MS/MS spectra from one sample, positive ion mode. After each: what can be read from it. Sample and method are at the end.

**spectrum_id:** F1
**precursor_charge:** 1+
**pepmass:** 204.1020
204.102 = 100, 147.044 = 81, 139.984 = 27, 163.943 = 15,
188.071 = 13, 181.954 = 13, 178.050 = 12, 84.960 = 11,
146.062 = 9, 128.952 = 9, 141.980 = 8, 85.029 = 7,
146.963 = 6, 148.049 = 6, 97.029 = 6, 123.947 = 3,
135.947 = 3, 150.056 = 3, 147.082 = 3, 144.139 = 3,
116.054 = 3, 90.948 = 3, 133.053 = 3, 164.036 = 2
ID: Tentatively N-cyclopropyl-3-(4-hydroxyphenyl)prop-2-enamide, O=C(C=Cc1ccc(O)cc1)NC1CC1 or a related isomer (C12H13NO2, [M+H]+). Retention time: 1.3 min.

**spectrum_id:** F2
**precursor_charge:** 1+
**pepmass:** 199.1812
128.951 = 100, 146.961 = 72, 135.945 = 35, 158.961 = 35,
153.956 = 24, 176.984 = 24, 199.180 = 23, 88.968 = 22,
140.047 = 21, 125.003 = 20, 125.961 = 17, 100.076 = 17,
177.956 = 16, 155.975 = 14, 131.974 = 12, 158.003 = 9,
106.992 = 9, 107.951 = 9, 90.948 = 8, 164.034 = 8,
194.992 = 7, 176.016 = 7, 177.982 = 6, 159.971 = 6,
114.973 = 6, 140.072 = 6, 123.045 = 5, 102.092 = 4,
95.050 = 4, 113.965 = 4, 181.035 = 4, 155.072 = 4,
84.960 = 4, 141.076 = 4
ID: Tentative composition C11H23N2O+. The call may need more than this one scan. Much of the strong signal is not assigned to this ion. Retention time: 1.3 min.

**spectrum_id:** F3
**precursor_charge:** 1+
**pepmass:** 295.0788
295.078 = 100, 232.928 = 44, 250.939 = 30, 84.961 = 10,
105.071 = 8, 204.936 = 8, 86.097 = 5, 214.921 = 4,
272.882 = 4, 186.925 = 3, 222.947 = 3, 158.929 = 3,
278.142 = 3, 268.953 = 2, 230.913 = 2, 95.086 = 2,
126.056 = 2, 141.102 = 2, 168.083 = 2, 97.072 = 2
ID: Likely inorganic or metal-containing ion. (p = 0.80). Retention time: 1.3 min.

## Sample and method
Source: Zea mays
MS platform: Q-Exactive
Preparation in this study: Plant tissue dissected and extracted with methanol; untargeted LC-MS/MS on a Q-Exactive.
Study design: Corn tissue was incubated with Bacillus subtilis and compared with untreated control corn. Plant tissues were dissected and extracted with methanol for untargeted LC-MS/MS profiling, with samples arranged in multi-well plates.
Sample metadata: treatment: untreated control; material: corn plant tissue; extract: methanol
Study: Corn-Bacillus Interaction V
Keywords: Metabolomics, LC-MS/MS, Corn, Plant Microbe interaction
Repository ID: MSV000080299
